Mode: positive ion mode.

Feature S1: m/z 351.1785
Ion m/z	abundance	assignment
351.1783	100	C17H28NaO6+ (precursor)
333.2062	2
333.1678	7	C17H26NaO5+ loss of H2O
332.2230	2
293.1725	5	C15H26NaO4+ loss of C2H2O2
251.1254	4	C12H20NaO4+
223.1317	2
211.0940	3	C9H16NaO4+
209.0798	1
195.1015	2	C11H15O3+
189.1272	2	C13H17O+
167.1065	2	C10H15O2+
161.0602	2	C10H9O2+
149.0957	2	C10H13O+
135.0802	2	C9H11O+
125.0963	3
111.0805	2	C7H11O+
109.0650	2	C7H9O+
107.0855	2	C8H11+
99.0443	2	C5H7O2+
95.0856	2	C7H11+
93.0701	2	C7H9+
Interpretation: Best ion formula, uncertain: C17H28NaO6+. Estimated probability 0.63. Eluted at 197 s.

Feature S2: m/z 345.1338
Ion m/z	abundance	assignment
345.1328	65	C19H21O6+ (precursor)
327.1241	17	C19H19O5+ loss of H2O
314.1112	16
313.1067	100	C18H17O5+ loss of CH4O
299.1278	19	C18H19O4+ loss of CH2O2
299.0914	35	C17H15O5+ loss of C2H6O
295.0966	14	C18H15O4+ loss of CH6O2
285.1121	28	C17H17O4+ loss of C2H4O2
267.1016	16	C17H15O3+ loss of C2H6O3
239.1068	16	C16H15O2+
239.0707	34	C15H11O3+
211.0759	15	C14H11O2+
193.0859	13	C11H13O3+
191.0706	29	C11H11O3+
182.0530	43
181.0497	40	C9H9O4+
143.0710	19	C7H11O3+
137.0598	20	C8H9O2+
131.0494	13	C9H7O+
121.0283	12	C7H5O2+
111.0440	11	C6H7O2+
107.0490	13	C7H7O+
Interpretation: C19H21O6+; most likely C19H20O6 as [M+H]+. No structure assigned. Estimated probability 0.89. Eluted at 198 s.

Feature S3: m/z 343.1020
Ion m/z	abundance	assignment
325.0918	10	C15H17O8+ loss of H2O
199.0604	4
191.0340	9	C10H7O4+
182.0530	5
181.0496	100	C9H9O4+
171.0656	3
165.0549	1
161.0603	2
155.0705	7	C8H11O3+
151.0392	2
147.0441	1
140.0468	8
137.0599	2
127.0389	2
123.0440	5	C7H7O2+
109.0285	7	C6H5O2+
99.0440	3
97.0285	2
95.0491	2
85.0285	5	C4H5O2+
81.0337	13	C5H5O+
69.0338	5	C4H5O+
Interpretation: [M+H-H2O]+ of C15H20O10; a weak lead is COc1cc(C(=O)OCC2OC(O)C(O)C(O)C2O)cc(OC)c1O or something close to it. Likely class: Tannins. Estimated probability 0.52. Eluted at 198 s.
Possible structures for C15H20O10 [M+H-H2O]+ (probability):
COc1cc(C(=O)OCC2OC(O)C(O)C(O)C2O)cc(OC)c1O: 0.41
Benzoic acid + 1O, 2MeO, O-Hex, COc1cc(C(=O)OC2OC(CO)C(O)C(O)C2O)cc(OC)c1O: 0.05
none of these: 0.54

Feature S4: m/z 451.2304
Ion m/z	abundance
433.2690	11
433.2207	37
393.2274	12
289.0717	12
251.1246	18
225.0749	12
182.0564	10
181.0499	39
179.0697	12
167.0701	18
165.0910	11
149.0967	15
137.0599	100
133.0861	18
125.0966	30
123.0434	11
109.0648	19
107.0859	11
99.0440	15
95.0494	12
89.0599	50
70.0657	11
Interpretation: Mass differences fit H2O to 433.2207. Small ions: 149.0967 C10H13O+, 133.0861 C6H13O3+, 109.0648 C7H9O+, 107.0859 C8H11+, 99.0440 C5H7O2+, 95.0494 C6H7O+, 89.0599 C4H9O2+, 70.0657 C4H8N+. Often a marker: 133.0861 (polyethylene glycol unit), 89.0599 (polyethylene glycol unit); isomers are possible. No formula scored well. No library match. Eluted at 198 s.

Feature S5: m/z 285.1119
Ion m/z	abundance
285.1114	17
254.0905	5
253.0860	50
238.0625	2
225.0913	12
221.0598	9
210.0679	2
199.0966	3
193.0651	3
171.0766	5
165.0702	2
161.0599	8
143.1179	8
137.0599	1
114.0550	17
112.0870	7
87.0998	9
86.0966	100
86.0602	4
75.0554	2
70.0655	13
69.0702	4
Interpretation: Mass differences fit CH4O to 253.0860, C2H4O2 to 225.0913. Small ions: 143.1179 C7H15N2O+, 114.0550 C5H8NO2+, 112.0870 C5H10N3+, 86.0966 C5H12N+, 70.0655 C4H8N+. Often a marker: 86.0966 (leucine or isoleucine immonium); isomers are possible. No formula scored well. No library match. Eluted at 202 s.

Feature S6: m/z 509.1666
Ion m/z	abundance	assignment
491.2601	3
317.0910	8
299.0811	6
293.1022	2
283.0813	6	C13H15O7+
283.0268	3
275.0916	14	C15H15O5+
249.0767	2
221.0801	3
206.0589	2
182.0535	5
181.0496	100	C9H9O4+
171.0654	2
167.0702	4
155.0701	2
153.0550	2
137.0599	4
123.0439	2
109.0653	3
99.0444	2
95.0858	2
85.0288	2
Interpretation: C24H29O12+; most likely C24H28O12 as [M+H]+. No structure assigned. Estimated probability 0.80. Eluted at 205 s.

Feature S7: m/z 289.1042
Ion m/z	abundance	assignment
289.1048	100	C14H18NaO5+ (precursor)
271.1708	5
271.1427	11
249.1458	4
231.1375	4
231.1003	4	C12H16NaO3+ loss of C2H2O2
189.1273	4
187.1114	5	C13H15O+
165.0531	3	C7H10NaO3+
161.0962	8	C11H13O+
149.0962	3	C10H13O+
147.0803	4	C10H11O+
145.1010	5	C11H13+
135.0802	5	C9H11O+
133.1015	4	C10H13+
123.0804	5	C8H11O+
119.0855	3	C9H11+
109.0651	4	C7H9O+
107.0852	4	C8H11+
105.0699	3	C8H9+
99.0441	8	C5H7O2+
81.0701	3	C6H9+
Interpretation: C14H18NaO5+; most likely C14H18O5 as [M+Na]+. No structure assigned. Estimated probability 0.75. Eluted at 217 s.

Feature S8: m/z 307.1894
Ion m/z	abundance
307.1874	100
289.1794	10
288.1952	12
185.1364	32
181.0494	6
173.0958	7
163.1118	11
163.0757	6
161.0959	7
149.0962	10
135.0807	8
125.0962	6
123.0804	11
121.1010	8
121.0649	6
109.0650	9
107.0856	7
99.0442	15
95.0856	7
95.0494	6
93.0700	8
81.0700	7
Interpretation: Mass differences fit H2O to 289.1794. Small ions: 163.1118 C11H15O+, 149.0962 C10H13O+, 135.0807 C9H11O+, 123.0804 C8H11O+, 121.0649 C8H9O+, 109.0650 C7H9O+, 107.0856 C8H11+, 99.0442 C5H7O2+, 95.0856 C7H11+, 95.0494 C6H7O+, 93.0700 C7H9+, 81.0700 C6H9+. No formula scored well. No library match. Eluted at 218 s.

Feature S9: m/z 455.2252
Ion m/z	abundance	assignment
455.2270	100	C21H36NaO9+ (precursor)
293.1739	4	C17H25O4+
275.1631	3
231.1224	1	C11H19O5+
225.0738	5	C9H14NaO5+
203.0531	1	C6H12NaO6+
153.0915	1	C9H13O2+
137.0596	1	C8H9O2+
135.0807	1	C9H11O+
125.0962	1
123.0805	2	C8H11O+
123.0431	3
121.1014	1
111.0801	1	C7H11O+
109.0651	1	C7H9O+
105.0701	1	C8H9+
99.0443	1	C5H7O2+
97.0652	1	C6H9O+
95.0855	1	C7H11+
87.0442	1	C4H7O2+
83.0859	1	C6H11+
81.0701	1	C6H9+
Interpretation: Best ion formula, uncertain: C21H36NaO9+. Estimated probability 0.80. Eluted at 220 s.

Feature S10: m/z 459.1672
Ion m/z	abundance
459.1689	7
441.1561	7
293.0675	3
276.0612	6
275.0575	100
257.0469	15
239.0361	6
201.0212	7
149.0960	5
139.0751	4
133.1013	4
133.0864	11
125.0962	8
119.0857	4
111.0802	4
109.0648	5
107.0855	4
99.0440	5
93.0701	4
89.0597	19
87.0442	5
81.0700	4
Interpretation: Small ions: 149.0960 C10H13O+, 133.0864 C6H13O3+, 89.0597 C4H9O2+, 87.0442 C4H7O2+. Often a marker: 89.0597 (polyethylene glycol unit); isomers are possible. Tentative formulas, best first: C25H23N4O5+ (100% of fragment height). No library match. Eluted at 223 s.

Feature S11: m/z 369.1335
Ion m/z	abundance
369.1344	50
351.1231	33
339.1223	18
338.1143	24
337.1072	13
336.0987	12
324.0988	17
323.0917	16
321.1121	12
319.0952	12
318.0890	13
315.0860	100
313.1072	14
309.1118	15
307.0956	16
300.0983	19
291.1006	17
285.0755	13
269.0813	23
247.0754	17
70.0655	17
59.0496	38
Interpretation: Mass differences fit H2O to 351.1231, CH2O to 339.1223, C2H6O to 323.0917, C2H4O2 to 309.1118. Small ions: 70.0655 C4H8N+, 59.0496 C3H7O+. Often a marker: 70.0655 (proline immonium); isomers are possible. Tentative formulas, best first: C13H25N2O8S+ (100% of fragment height). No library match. Eluted at 229 s.

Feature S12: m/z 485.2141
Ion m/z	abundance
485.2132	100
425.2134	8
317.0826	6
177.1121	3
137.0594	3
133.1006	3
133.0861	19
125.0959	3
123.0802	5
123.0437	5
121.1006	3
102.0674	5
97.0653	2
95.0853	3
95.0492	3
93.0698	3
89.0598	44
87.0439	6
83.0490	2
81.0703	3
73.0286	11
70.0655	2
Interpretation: Small ions: 133.0861 C6H13O3+, 97.0653 C6H9O+, 95.0853 C7H11+, 95.0492 C6H7O+, 93.0698 C7H9+, 89.0598 C4H9O2+, 87.0439 C4H7O2+, 83.0490 C5H7O+, 81.0703 C6H9+, 73.0286 C3H5O2+, 70.0655 C4H8N+. Often a marker: 133.0861 (polyethylene glycol unit), 89.0598 (polyethylene glycol unit); isomers are possible. No formula scored well. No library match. Eluted at 230 s.

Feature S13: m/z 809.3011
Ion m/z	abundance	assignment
613.2333	14
387.1443	12	C21H23O7+
385.1275	13	C21H21O7+
357.1334	8	C20H21O6+
235.0973	8	C13H15O4+
233.0809	10	C13H13O4+
205.0861	10	C12H13O3+
181.0497	37	C9H9O4+
173.0598	35	C11H9O2+
167.0705	100	C9H11O3+
145.0650	8	C10H9O+
137.0599	15	C8H9O2+
131.0855	8	C10H11+
117.0699	9	C9H9+
107.0491	8	C7H7O+
95.0494	9	C6H7O+
93.0698	8	C7H9+
91.0544	9	C7H7+
83.0492	17	C5H7O+
81.0702	8	C6H9+
81.0337	21	C5H5O+
79.0544	15	C6H7+
Interpretation: C42H49O16+; most likely C42H48O16 as [M+H]+. No structure assigned. Estimated probability 0.89. Eluted at 235 s.

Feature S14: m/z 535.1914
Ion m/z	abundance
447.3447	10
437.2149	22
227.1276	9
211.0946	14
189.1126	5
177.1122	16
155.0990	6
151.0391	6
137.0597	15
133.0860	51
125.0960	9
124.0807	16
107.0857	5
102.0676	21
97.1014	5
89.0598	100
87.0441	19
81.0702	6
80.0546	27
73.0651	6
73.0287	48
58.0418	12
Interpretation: Mass differences fit H3PO4 to 437.2149. Small ions: 133.0860 C6H13O3+, 89.0598 C4H9O2+, 87.0441 C4H7O2+, 81.0702 C6H9+, 73.0651 C4H9O+, 73.0287 C3H5O2+. Often a marker: 133.0860 (polyethylene glycol unit), 89.0598 (polyethylene glycol unit); isomers are possible. No formula scored well. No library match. Eluted at 236 s.

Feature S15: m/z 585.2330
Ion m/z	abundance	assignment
371.1479	6	C21H23O6+
360.1528	12
359.1492	100	C20H23O6+
341.1397	6	C20H21O5+
328.1273	8
327.1226	54	C19H19O5+
313.1068	13	C18H17O5+
309.1118	6	C19H17O4+
299.1276	8	C18H19O4+
281.1172	6	C18H17O3+
253.1222	8	C17H17O2+
253.0869	10	C16H13O3+
184.0740	16	C9H12O4+•
181.0498	7	C9H9O4+
167.0701	7	C9H11O3+
166.0898	5
153.0548	36	C8H9O3+
151.0392	38	C8H7O3+
133.0860	24	C6H13O3+
125.0595	8	C7H9O2+
111.0441	7	C6H7O2+
89.0598	33	C4H9O2+
Interpretation: C31H37O11+; most likely C31H36O11 as [M+H]+. No structure assigned. Estimated probability 0.84. Eluted at 238 s.
Possible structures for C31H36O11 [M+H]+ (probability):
COc1cc(C(=O)C(CO)Oc2c(OC)cc(C3Oc4c(OC)cc(CCCO)cc4C3CO)cc2OC)ccc1O (in silico): 0.17
COC1=CC2(C=C(OC)C1=O)C(CO)C(c1ccc(O)c(OC)c1)OC2C(CO)Oc1ccc(C=CCO)cc1OC: 0.03
none of these: 0.80

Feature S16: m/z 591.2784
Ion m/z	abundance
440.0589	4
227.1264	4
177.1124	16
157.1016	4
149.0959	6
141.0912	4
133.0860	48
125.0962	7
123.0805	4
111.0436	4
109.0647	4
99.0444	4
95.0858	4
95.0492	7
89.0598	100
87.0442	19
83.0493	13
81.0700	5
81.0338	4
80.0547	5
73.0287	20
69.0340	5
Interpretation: Small ions: 149.0959 C10H13O+, 133.0860 C6H13O3+, 95.0492 C6H7O+, 89.0598 C4H9O2+, 87.0442 C4H7O2+, 83.0493 C5H7O+, 81.0700 C6H9+, 73.0287 C3H5O2+. Often a marker: 133.0860 (polyethylene glycol unit), 89.0598 (polyethylene glycol unit); isomers are possible. Tentative formulas, best first: C31H43O11+ (93% of fragment height). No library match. Eluted at 239 s.

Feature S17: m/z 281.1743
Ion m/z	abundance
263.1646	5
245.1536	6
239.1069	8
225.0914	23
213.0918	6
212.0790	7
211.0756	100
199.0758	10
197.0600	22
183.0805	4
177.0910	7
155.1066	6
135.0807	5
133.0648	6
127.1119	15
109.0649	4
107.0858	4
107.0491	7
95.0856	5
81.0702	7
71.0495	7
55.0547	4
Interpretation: Composition C16H25O4+; not identified further. This scan alone may not settle the call. Some main peaks are unassigned, so the spectrum may be mixed. Eluted at 239 s.

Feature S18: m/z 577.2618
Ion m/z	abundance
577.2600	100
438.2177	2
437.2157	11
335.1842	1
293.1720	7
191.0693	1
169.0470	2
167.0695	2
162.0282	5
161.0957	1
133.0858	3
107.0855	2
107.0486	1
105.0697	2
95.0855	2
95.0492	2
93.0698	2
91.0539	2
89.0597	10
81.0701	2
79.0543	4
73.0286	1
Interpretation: Small ions: 133.0858 C6H13O3+, 107.0855 C8H11+, 105.0697 C8H9+, 95.0855 C7H11+, 95.0492 C6H7O+, 93.0698 C7H9+, 91.0539 C7H7+, 89.0597 C4H9O2+, 81.0701 C6H9+, 79.0543 C6H7+, 73.0286 C3H5O2+. Often a marker: 133.0858 (polyethylene glycol unit), 89.0597 (polyethylene glycol unit); isomers are possible. No formula scored well. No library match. Eluted at 240 s.

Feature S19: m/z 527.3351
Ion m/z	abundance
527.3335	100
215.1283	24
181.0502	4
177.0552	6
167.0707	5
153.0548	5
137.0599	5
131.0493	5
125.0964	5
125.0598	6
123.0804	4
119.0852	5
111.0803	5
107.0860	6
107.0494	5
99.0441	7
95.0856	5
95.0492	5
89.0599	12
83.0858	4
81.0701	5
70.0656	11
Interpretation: Small ions: 167.0707 C9H11O3+, 153.0548 C8H9O3+, 125.0598 C7H9O2+, 123.0804 C8H11O+, 119.0852 C9H11+, 111.0803 C7H11O+, 107.0860 C8H11+, 107.0494 C7H7O+, 99.0441 C5H7O2+, 95.0856 C7H11+, 95.0492 C6H7O+, 89.0599 C4H9O2+, 83.0858 C6H11+, 81.0701 C6H9+, 70.0656 C4H8N+. Often a marker: 89.0599 (polyethylene glycol unit), 70.0656 (proline immonium); isomers are possible. No formula scored well. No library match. Eluted at 241 s.

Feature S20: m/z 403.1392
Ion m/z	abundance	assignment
353.1035	28	C20H17O6+ loss of CH6O2
207.0648	23	C11H11O4+
193.0494	31	C10H9O4+
192.0781	100	C11H12O3+•
191.0700	25	C11H11O3+
181.0493	30	C9H9O4+
177.0544	25	C10H9O3+
167.0705	57	C9H11O3+
165.0549	78	C9H9O3+
161.0599	46	C10H9O2+
151.0756	17	C9H11O2+
151.0391	27	C8H7O3+
147.0439	21	C9H7O2+
137.0598	41	C8H9O2+
133.1012	17	C10H13+
132.0570	19	C9H8O+•
125.0963	21
123.0804	20	C8H11O+
109.0648	17	C7H9O+
107.0856	17	C8H11+
95.0857	26	C7H11+
81.0702	23	C6H9+
Interpretation: [M+H]+ of C21H22O8; a weak lead is Bilagrewin, COc1cc(C2Oc3cc(C=CC=O)cc(OC)c3OC2CO)cc(OC)c1O or something close to it. Likely class: Benzodioxanes. Estimated probability 0.51. Eluted at 242 s.
Possible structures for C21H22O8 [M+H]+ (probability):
Bilagrewin, COc1cc(C2Oc3cc(C=CC=O)cc(OC)c3OC2CO)cc(OC)c1O: 0.23
none of these: 0.77

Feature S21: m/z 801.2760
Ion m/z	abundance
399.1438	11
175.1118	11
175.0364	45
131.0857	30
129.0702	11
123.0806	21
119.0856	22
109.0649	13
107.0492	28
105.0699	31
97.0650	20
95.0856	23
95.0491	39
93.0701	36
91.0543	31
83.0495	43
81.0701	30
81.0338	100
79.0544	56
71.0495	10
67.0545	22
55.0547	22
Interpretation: Small ions: 131.0857 C10H11+, 129.0702 C10H9+, 123.0806 C8H11O+, 119.0856 C9H11+, 109.0649 C7H9O+, 107.0492 C7H7O+, 105.0699 C8H9+, 97.0650 C6H9O+, 95.0856 C7H11+, 95.0491 C6H7O+, 93.0701 C7H9+, 91.0543 C7H7+, 83.0495 C5H7O+, 81.0701 C6H9+, 81.0338 C5H5O+, 79.0544 C6H7+, 71.0495 C4H7O+, 67.0545 C5H7+, 55.0547 C4H7+. Often a marker: 91.0543 (benzyl or tropylium); isomers are possible. No formula scored well. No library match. Eluted at 243 s.

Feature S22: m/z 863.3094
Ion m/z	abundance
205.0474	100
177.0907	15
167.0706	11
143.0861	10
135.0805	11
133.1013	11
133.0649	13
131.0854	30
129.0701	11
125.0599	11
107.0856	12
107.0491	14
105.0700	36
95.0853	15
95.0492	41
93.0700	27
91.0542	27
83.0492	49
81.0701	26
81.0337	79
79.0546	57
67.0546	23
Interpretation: Small ions: 167.0706 C9H11O3+, 143.0861 C11H11+, 135.0805 C9H11O+, 133.1013 C10H13+, 131.0854 C10H11+, 129.0701 C10H9+, 125.0599 C7H9O2+, 107.0856 C8H11+, 107.0491 C7H7O+, 105.0700 C8H9+, 95.0853 C7H11+, 95.0492 C6H7O+, 93.0700 C7H9+, 91.0542 C7H7+, 83.0492 C5H7O+, 81.0701 C6H9+, 81.0337 C5H5O+, 79.0546 C6H7+, 67.0546 C5H7+. Often a marker: 91.0542 (benzyl or tropylium); isomers are possible. No formula scored well. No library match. Eluted at 248 s.

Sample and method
Acquired on: Q Exactive
Method: C18 RP-UHPLC Q Exactive positive
Run type: blank
Dataset: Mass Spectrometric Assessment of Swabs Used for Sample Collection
